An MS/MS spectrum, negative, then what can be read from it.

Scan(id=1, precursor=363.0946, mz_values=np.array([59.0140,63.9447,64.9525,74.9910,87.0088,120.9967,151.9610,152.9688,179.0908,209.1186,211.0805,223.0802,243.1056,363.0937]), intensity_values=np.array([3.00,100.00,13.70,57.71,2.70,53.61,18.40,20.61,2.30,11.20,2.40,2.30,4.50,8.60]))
Ranked ion formulas (unconfirmed): C15H23O6S2- 0.72. The first would be C15H24O6S2 as [M-H]-. Assuming C15H23O6S2-: main product ions: 209.1186 C12H17O3-, 152.9688 C3H5O3S2-, 120.9967 C3H5O3S-, 74.9910 C2H3OS-, 64.9525 HS2-. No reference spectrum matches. CE 27.5.

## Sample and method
Organism listed for the study: Lygodium japonicum
Acquired on: Q Exactive
Data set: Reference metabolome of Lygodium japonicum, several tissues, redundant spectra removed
